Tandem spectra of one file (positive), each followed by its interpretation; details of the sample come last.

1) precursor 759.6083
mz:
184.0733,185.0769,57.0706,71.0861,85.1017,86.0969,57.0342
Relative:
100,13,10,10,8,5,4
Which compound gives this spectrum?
Ion formula probably C43H85NO7P+. It comes off at 1327 s.

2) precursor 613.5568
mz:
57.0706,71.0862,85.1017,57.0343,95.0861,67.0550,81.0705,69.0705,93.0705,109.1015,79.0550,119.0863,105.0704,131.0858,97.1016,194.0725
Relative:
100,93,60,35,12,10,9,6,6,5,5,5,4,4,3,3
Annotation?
Small ions: 109.1015 C8H13+, 95.0861 C7H11+, 93.0705 C7H9+, 85.1017 C6H13+, 81.0705 C6H9+, 71.0862 C5H11+, 69.0705 C5H9+. It comes off at 1332 s.

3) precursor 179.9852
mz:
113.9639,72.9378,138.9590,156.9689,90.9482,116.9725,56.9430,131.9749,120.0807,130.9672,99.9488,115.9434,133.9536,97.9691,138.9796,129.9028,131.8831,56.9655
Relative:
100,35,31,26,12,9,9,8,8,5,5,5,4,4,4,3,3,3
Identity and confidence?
Reads as iron adduct ion (FeC5H6N3O+). (p = 0.94). It comes off at 1332 s.

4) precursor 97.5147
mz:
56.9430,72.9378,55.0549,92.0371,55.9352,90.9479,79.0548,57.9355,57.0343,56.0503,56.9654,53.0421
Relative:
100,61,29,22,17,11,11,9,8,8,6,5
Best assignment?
Not annotated. It comes off at 1333 s.

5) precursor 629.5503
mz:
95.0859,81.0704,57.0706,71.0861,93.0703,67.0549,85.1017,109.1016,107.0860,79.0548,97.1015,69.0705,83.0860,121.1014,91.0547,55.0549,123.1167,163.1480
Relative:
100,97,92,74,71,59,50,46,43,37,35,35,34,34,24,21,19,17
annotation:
C7H11+,C6H9+,C4H9+,C5H11+,C7H9+,C5H7+,C6H13+,C8H13+,C8H11+,C6H7+,C7H13+,C5H9+,C6H11+,C9H13+,C7H7+,C4H7+,C9H15+,C12H19+
Annotation?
Ion formula probably C41H73O4+. (p = 0.74). It comes off at 1335 s.

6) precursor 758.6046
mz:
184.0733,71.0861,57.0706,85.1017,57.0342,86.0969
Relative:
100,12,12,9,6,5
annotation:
C5H15NO4P+,C5H11+,C4H9+,C6H13+,C3H5O+,C5H12N+
Identity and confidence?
Ion formula probably C43H85NO7P+. (p = 0.87). It comes off at 1335 s.

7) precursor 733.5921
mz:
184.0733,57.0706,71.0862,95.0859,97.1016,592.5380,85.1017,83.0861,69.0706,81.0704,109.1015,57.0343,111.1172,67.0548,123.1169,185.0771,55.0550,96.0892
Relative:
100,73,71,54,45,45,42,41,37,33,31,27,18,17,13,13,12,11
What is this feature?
Ion formula probably C41H83NO7P+. What was isolated is the M+1 isotope of that ion. (p = 0.66). It comes off at 1338 s.

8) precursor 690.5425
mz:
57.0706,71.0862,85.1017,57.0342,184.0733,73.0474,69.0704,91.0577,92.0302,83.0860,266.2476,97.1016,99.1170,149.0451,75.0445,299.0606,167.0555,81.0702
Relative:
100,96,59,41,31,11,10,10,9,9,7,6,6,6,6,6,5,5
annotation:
C4H9+,C5H11+,C6H13+,C3H5O+,C5H15NO4P+,-,C5H9+,-,-,C6H11+,-,C7H13+,C7H15+,-,C3H7O2+,-,-,C6H9+
What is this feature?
Likely the lipid PE O-33:1 (C38H76NO7P, [M+H]+). (p = 0.77). It comes off at 1355 s.

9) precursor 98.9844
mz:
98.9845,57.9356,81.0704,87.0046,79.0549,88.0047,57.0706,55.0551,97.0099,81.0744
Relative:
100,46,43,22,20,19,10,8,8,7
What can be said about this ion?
Composition H4O4P+; not identified further. May be an in-source fragment. It comes off at 1357 s.

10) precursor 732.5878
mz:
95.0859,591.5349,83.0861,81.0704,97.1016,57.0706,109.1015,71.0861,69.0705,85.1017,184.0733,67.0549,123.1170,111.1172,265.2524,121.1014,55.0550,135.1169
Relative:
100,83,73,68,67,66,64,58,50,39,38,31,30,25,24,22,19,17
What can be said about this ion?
Candidate ion formulas, none certain: C41H83NO7P+, score 0.38; C43H78N3O6+, score 0.08. Small ions: 135.1169 C10H15+, 123.1170 C9H15+, 121.1014 C9H13+, 111.1172 C8H15+, 109.1015 C8H13+, 97.1016 C7H13+, 95.0859 C7H11+, 85.1017 C6H13+, 83.0861 C6H11+, 81.0704 C6H9+, 71.0861 C5H11+, 69.0705 C5H9+, 67.0549 C5H7+. It comes off at 1358 s.

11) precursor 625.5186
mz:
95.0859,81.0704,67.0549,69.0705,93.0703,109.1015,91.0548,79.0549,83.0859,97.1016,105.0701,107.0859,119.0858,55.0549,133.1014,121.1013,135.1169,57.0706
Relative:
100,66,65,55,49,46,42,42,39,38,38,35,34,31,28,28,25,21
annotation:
C7H11+,C6H9+,C5H7+,C5H9+,C7H9+,C8H13+,C7H7+,C6H7+,C6H11+,C7H13+,C8H9+,C8H11+,C9H11+,C4H7+,C10H13+,C9H13+,C10H15+,C4H9+
Best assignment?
Likely formula C41H70O5 ([M+H-H2O]+, ion C41H69O4+). Likely class: Glycerolipids. (p = 0.89). It comes off at 1359 s.

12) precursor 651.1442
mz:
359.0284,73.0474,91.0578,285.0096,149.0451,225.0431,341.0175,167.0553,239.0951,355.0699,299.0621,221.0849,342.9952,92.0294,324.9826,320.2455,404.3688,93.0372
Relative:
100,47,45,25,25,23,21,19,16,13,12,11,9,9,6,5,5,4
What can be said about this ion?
Likely siloxane background ion. (p = 0.95). It comes off at 1367 s.

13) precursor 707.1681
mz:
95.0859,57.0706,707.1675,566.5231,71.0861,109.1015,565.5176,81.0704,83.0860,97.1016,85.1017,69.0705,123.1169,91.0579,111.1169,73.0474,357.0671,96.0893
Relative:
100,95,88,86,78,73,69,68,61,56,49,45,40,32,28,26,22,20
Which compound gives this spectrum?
Small ions: 123.1169 C9H15+, 111.1169 C8H15+, 109.1015 C8H13+, 97.1016 C7H13+, 95.0859 C7H11+, 85.1017 C6H13+, 83.0860 C6H11+, 81.0704 C6H9+, 71.0861 C5H11+, 69.0705 C5H9+. It comes off at 1367 s.

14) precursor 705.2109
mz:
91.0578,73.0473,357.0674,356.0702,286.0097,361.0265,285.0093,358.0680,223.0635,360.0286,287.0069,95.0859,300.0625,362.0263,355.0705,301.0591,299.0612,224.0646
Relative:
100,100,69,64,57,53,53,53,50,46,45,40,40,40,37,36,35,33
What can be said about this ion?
Small ions: 95.0859 C7H11+. It comes off at 1367 s.

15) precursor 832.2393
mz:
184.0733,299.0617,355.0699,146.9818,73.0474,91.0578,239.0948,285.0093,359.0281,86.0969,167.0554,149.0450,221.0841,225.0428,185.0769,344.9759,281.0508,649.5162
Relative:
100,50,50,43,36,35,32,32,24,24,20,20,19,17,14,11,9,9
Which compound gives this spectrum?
Likely siloxane background ion. (p = 0.95). It comes off at 1368 s.

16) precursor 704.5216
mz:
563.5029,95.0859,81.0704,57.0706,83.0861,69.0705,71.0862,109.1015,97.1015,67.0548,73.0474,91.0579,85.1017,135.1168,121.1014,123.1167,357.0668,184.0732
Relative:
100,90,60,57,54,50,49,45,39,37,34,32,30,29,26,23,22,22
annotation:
-,C7H11+,C6H9+,C4H9+,C6H11+,C5H9+,C5H11+,C8H13+,C7H13+,C5H7+,-,-,C6H13+,C10H15+,C9H13+,C9H15+,-,C5H15NO4P+
What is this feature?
Composition C38H75NO8P+; not identified further. Likely class: Glycerophospholipids. (p = 1.00). It comes off at 1368 s.

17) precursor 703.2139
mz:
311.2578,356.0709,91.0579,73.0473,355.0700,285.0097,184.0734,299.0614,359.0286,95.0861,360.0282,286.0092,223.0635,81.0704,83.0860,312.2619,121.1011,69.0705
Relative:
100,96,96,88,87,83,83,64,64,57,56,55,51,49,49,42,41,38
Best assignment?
Small ions: 121.1011 C9H13+, 95.0861 C7H11+, 83.0860 C6H11+, 81.0704 C6H9+, 69.0705 C5H9+. It comes off at 1368 s.

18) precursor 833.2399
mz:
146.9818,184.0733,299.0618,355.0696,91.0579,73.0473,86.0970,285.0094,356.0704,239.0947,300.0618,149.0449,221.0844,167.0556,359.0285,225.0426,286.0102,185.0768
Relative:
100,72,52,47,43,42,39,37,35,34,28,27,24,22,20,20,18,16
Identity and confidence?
Small ions: 149.0449 C5H9O5+, 86.0970 C5H12N+. It comes off at 1370 s.

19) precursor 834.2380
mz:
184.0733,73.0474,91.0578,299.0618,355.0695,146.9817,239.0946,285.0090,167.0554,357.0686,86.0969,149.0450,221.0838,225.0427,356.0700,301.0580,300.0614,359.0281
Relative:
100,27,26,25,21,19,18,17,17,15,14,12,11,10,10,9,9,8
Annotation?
Small ions: 149.0450 C5H9O5+, 86.0969 C5H12N+. It comes off at 1370 s.

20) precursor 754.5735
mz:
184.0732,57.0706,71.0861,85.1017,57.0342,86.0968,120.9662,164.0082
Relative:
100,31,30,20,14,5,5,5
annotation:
C5H15NO4P+,C4H9+,C5H11+,C6H13+,C3H5O+,C5H12N+,-,-
What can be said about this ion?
Ion formula probably C43H81NO7P+. This spectrum alone may not be enough to confirm it. (p = 0.70). It comes off at 1372 s.

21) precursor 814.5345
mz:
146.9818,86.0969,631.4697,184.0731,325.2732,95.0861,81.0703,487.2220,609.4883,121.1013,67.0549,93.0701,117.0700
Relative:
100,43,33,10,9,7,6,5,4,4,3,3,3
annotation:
C2H5NaO4P+,C5H12N+,-,-,C18H38NaO3+,C7H11+,C6H9+,C25H37NaO6P+,-,-,-,-,-
What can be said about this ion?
Likely formula C45H78NO8P ([M+Na]+, ion C45H78NNaO8P+). Likely class: Glycerophospholipids. (p = 0.85). It comes off at 1372 s.

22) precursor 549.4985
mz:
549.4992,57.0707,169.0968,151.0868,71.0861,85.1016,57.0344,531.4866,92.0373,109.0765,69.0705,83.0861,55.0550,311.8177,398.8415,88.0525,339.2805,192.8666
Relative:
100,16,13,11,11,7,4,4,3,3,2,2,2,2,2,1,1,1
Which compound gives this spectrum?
Small ions: 151.0868 C8H11N2O+, 109.0765 C6H9N2+, 85.1016 C6H13+, 83.0861 C6H11+, 71.0861 C5H11+, 69.0705 C5H9+. It comes off at 1373 s.

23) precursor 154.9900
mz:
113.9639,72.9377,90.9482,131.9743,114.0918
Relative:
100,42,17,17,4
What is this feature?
Likely inorganic or metal-containing ion. (p = 0.80). It comes off at 1373 s.

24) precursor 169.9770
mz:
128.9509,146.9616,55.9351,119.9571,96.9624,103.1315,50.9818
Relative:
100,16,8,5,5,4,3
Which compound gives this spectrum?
Likely inorganic or metal-containing ion. (p = 0.80). It comes off at 1378 s.

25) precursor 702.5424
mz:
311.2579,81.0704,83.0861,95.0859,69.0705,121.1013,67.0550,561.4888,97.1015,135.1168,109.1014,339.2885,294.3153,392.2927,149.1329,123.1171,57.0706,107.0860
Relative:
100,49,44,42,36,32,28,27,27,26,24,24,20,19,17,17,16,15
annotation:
-,C6H9+,C6H11+,C7H11+,C5H9+,C9H13+,C5H7+,C36H65O4+,C7H13+,C10H15+,C8H13+,-,-,C20H43NO4P+,C11H17+,C9H15+,C4H9+,C8H11+
What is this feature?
Composition C39H77NO7P+; not identified further. (p = 1.00). It comes off at 1380 s.

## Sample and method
Species: Caenorhabditis elegans
MS platform: Q Exactive HF
Study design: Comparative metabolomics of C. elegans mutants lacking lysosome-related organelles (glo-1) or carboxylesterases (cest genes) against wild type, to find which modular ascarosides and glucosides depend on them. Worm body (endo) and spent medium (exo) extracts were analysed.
Sample metadata: genotype: wild type (N2); method: MS2 acquisition: top5; material: spent medium (exo-metabolome)
Title: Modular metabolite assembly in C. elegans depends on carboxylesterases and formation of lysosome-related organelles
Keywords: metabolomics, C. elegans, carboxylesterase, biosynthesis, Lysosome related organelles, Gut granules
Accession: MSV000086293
